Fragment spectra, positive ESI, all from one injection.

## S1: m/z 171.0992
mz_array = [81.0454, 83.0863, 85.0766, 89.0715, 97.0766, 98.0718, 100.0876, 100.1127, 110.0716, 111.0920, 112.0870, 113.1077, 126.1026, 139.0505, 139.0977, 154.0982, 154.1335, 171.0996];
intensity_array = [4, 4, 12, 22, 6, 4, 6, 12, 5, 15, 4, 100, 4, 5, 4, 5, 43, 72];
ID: Fragments with one fitting formula: 113.1077 C6H13N2+, 111.0920 C6H11N2+, 97.0766 C5H9N2+. No formula scored well. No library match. Observed at 43 s.

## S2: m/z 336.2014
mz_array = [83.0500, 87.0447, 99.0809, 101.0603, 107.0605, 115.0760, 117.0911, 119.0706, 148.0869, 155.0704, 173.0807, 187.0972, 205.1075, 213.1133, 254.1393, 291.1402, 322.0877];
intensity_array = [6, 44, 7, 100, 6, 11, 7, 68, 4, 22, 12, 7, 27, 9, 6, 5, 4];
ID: Fragments with one fitting formula: 119.0706 C5H11O3+, 101.0603 C5H9O2+, 87.0447 C4H7O2+. Formula candidates: C15H30NO7+ (77% of fragment height). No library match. Observed at 43 s.

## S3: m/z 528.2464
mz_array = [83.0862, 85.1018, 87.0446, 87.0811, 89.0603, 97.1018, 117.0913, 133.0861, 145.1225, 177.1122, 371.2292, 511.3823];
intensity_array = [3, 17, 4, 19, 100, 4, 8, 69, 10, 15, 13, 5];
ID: Fragments with one fitting formula: 89.0603 C4H9O2+, 87.0811 C5H11O+, 85.1018 C6H13+. Possible markers: 89.0603 (polyethylene glycol unit). No formula scored well. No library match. Observed at 54 s.

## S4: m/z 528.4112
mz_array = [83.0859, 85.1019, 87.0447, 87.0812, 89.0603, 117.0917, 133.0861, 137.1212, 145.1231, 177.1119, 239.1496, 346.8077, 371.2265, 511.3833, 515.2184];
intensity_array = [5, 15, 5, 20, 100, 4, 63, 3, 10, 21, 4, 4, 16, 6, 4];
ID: Tentatively CCCCCCCCCCOCCOCCOCCOCCOCCOCCOCCOCCO or a related isomer (C26H54O9, [M+NH4]+). Class: Organooxygen compounds. Confidence 0.52. Observed at 55 s.
Ranked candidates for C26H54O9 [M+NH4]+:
  CCCCCCCCCCOCCOCCOCCOCCOCCOCCOCCOCCO (0.39)
  something else (0.61)

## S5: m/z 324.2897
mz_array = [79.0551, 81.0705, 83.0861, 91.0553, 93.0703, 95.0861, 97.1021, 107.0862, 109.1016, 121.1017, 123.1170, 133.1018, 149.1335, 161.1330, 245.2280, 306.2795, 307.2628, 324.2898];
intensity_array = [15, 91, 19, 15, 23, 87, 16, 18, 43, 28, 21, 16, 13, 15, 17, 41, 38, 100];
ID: Precursor loses H2O to 306.2795. Ion C20H38NO2+, likely [M+H]+ of C20H37NO2; structure open. Confidence 0.97. Observed at 60 s.

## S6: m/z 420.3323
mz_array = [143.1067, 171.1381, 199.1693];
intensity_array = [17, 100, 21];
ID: Best ion formula, uncertain: C22H46NO6+. Confidence 0.74. Observed at 62 s.
Ranked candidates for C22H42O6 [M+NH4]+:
  Triethylene glycol bis(2-ethylhexanoate), CCCCC(CC)C(=O)OCCOCCOCCOC(=O)C(CC)CCCC (0.20)
  something else (0.80)

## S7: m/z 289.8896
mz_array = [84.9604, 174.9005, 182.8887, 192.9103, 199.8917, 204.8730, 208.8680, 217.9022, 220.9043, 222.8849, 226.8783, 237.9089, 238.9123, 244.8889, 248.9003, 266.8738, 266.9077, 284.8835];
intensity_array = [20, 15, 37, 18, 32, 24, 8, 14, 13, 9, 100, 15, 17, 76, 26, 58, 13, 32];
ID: Reads as inorganic or metal-containing ion. Confidence 0.80. Observed at 66 s.

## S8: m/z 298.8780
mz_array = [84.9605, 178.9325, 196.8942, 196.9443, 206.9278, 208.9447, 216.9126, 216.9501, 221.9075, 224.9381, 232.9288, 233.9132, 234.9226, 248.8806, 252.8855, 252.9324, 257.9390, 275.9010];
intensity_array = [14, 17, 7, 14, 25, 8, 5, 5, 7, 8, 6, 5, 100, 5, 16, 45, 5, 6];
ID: Reads as inorganic or metal-containing ion. Confidence 0.80. Observed at 68 s.

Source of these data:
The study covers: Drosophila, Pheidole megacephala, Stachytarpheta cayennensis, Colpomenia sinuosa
Instrument: Q Exactive
Method: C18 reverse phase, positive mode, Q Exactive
Latitude and longitude as deposited: 21.63 N, 158.05 W
Extract: methanol-water (7:3)
Title: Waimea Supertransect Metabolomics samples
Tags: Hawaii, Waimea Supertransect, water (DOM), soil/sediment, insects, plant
